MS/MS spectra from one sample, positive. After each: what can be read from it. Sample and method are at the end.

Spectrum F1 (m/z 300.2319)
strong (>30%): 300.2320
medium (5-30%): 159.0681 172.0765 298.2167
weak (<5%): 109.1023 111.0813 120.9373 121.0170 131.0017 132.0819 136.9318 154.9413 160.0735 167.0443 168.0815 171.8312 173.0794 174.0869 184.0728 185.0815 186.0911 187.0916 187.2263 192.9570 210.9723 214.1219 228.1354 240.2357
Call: The ion is C20H30NO+. This scan alone may not settle the call. RT = 431 s

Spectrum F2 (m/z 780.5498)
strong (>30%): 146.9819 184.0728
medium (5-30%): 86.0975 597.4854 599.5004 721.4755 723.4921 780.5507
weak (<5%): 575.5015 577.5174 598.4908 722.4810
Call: Ion formula probably C42H80NNaO8P+. RT = 475 s.
Annotated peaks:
780.5507 = precursor
723.4921 = C39H73NaO8P+
721.4755 = C39H71NaO8P+
599.5004 = C37H68NaO4+
146.9819 = C2H5NaO4P+
86.0975 = C5H12N+

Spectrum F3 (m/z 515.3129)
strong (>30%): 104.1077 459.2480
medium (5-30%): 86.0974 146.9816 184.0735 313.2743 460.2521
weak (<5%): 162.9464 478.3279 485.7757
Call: Low-mass fragments fit 104.1077 C5H14NO+, 86.0974 C5H12N+. Possible markers: 104.1077 (choline). RT = 399 s

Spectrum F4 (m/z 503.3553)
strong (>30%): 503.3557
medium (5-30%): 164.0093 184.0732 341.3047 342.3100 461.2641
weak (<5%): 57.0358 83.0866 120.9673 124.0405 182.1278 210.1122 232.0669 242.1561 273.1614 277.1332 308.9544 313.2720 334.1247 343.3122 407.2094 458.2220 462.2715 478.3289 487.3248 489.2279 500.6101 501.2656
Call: Losses from the precursor: C6H10O5 to 341.3047. Low-mass fragments fit 124.0405 C6H6NO2+, 83.0866 C6H11+. RT = 425 s

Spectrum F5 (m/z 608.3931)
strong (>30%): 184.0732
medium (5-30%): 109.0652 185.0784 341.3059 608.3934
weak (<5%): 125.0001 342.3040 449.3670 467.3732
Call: Likely formula C30H58NO9P ([M+H]+, ion C30H59NO9P+). RT = 471 s.
Annotated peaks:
608.3934 = precursor
467.3732 = C28H51O5+
341.3059 = C21H41O3+
184.0732 = C5H15NO4P+
109.0652 = C7H9O+

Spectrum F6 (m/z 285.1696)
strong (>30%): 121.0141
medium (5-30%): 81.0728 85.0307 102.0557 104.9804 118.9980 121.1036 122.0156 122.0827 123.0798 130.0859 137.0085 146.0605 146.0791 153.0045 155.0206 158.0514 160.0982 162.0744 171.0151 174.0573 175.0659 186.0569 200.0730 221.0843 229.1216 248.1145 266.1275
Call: Tentative formulas, best first: C15H25O5+ (score 0.10, explains 28%). RT = 425 s

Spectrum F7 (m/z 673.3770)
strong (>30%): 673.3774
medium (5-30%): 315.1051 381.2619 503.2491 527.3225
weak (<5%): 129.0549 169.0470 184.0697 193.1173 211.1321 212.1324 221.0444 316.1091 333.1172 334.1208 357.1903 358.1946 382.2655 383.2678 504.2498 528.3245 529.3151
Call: Tentatively Rha-Rha-C10-C10, CCCCCCCC(CC(=O)O)OC(=O)CC(CCCCCCC)OC1OC(C)C(O)C(O)C1OC1OC(C)C(O)C(O)C1O or a related isomer (C32H58O13, [M+Na]+). RT = 404 s.
Chance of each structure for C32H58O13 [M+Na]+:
Rha-Rha-C10-C10, CCCCCCCC(CC(=O)O)OC(=O)CC(CCCCCCC)OC1OC(C)C(O)C(O)C1OC1OC(C)C(O)C(O)C1O 67%
CCCCCCCC(CC(=O)O)OC(=O)CC(CCCCCCC)OC1OC(C)C(O)C(OC2OC(C)C(O)C(O)C2O)C1O 6%
CCCCCCCC(CC(=O)O)OC(=O)CC(CCCCCCC)OC1(OC2OC(C)C(O)C(O)C2O)COC(C)C(O)C1O 5%
CCCCCC(C)C(CC(=O)O)OC(=O)CC(OC1OC(C)C(O)C(O)C1OC1OC(C)C(O)C(O)C1O)C(C)CCCCC 4%
none of these 18%
Annotated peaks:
673.3774 = precursor
381.2619 = C20H38NaO5+
315.1051 = C12H20NaO8+
211.1321 = C10H20NaO3+
169.0470 = C6H10NaO4+

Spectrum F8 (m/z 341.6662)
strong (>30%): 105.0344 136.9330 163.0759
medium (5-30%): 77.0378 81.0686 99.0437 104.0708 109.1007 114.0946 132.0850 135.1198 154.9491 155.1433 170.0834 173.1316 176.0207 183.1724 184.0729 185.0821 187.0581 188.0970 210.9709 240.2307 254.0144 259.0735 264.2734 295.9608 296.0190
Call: Low-mass fragments fit 109.1007 C8H13+, 104.0708 C4H10NO2+. RT = 420 s

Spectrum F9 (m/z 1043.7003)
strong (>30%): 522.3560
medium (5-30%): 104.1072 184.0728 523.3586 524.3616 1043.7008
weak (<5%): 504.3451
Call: The ion is C52H105N2O14P2+. Much of the strong signal is not assigned to this ion. RT = 409 s

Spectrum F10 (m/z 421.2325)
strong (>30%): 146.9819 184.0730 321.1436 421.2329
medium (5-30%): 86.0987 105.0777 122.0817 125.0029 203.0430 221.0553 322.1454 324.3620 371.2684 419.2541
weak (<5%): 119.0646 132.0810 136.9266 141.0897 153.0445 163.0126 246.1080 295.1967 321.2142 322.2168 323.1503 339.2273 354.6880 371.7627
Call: Low-mass fragments fit 132.0810 C9H10N+, 122.0817 C4H12NO3+. RT = 415 s

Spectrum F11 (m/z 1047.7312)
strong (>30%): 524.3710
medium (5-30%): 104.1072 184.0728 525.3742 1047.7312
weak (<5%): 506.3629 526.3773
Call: The ion is C52H109N2O14P2+. Much of the strong signal is not assigned to this ion. RT = 443 s

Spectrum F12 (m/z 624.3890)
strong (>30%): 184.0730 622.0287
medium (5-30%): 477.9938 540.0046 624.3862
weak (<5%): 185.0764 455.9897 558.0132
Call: Ion formula probably C30H59NO10P+. Much of the strong signal is not assigned to this ion. RT = 454 s

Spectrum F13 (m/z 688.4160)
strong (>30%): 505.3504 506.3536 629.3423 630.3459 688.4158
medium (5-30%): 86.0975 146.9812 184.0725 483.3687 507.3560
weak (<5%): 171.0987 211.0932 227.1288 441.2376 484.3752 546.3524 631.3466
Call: A weak lead: PC 25:1;O2, C33H64NO10P, [M+Na]+. RT = 443 s.
Annotated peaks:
688.4158 = precursor
629.3423 = C30H55NaO10P+
505.3504 = C28H50NaO6+
184.0725 = C9H12O4+•
146.9812 = C2H5NaO4P+
86.0975 = C5H12N+

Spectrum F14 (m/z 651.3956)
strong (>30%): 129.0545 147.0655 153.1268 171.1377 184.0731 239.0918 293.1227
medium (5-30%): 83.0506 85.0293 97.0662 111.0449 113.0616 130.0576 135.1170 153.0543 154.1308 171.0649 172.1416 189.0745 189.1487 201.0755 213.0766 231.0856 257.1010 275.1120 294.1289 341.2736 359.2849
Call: Low-mass fragments fit 135.1170 C10H15+, 111.0449 C6H7O2+, 85.0293 C4H5O2+. RT = 405 s

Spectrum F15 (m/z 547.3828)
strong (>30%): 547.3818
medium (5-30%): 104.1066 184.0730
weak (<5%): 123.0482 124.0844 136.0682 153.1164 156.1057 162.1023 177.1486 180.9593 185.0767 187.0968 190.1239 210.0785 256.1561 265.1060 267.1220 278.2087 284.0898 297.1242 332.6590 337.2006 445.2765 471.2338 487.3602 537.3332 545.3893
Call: Low-mass fragments fit 162.1023 C9H12N3+, 104.1066 C5H14NO+. Possible markers: 104.1066 (choline). RT = 423 s

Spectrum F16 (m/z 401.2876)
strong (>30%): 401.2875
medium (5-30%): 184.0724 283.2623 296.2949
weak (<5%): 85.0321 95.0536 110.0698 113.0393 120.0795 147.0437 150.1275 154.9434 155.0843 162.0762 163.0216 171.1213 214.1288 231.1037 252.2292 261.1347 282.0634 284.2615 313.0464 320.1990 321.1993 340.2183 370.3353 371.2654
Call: Low-mass fragments fit 150.1275 C10H16N+, 113.0393 C9H5+. RT = 401 s

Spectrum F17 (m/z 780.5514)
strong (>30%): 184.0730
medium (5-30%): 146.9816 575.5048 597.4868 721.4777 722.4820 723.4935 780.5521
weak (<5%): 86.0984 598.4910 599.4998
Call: Ion formula probably C42H80NNaO8P+. Class: Glycerophospholipids. RT = 445 s.
Annotated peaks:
780.5521 = precursor
723.4935 = C39H73NaO8P+
721.4777 = C39H71NaO8P+
146.9816 = C2H5NaO4P+

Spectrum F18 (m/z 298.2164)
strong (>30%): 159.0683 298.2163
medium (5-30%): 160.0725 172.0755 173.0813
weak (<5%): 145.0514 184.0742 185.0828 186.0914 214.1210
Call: Likely formula C20H27NO ([M+H]+, ion C20H28NO+). This scan alone may not settle the call. RT = 400 s.
Chance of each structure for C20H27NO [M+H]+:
2-undec-3-enyl-1H-quinolin-4-one, CCCCCCCC=CCCc1cc(=O)c2ccccc2[nH]1 18%
3-ethyl-2-non-2-enyl-1H-quinolin-4-one, CCCCCCC=CCc1[nH]c2ccccc2c(=O)c1CC 12%
3-ethyl-2-non-1-enyl-1H-quinolin-4-one, CCCCCCCC=Cc1[nH]c2ccccc2c(=O)c1CC 7%
2-[(Z)-undec-4-enyl]-1H-quinolin-4-one, CCCCCCC=CCCCc1cc(=O)c2ccccc2[nH]1 5%
none of these 58%
Annotated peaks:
298.2163 = precursor
186.0914 = C12H12NO+
172.0755 = C11H10NO+
159.0683 = C10H9NO+•

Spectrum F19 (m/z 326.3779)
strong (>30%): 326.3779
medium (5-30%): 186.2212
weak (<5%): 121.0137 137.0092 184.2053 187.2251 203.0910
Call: The ion is C22H48N+. Class: Organonitrogen compounds. This scan alone may not settle the call. RT = 426 s.
Annotated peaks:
326.3779 = precursor
186.2212 = C12H28N+

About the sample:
MS platform: impact
Setting: static 24-well plate, 37 C
Time: 72 h
Medium: Romling artificial sputum medium
Run type: medium control
Study: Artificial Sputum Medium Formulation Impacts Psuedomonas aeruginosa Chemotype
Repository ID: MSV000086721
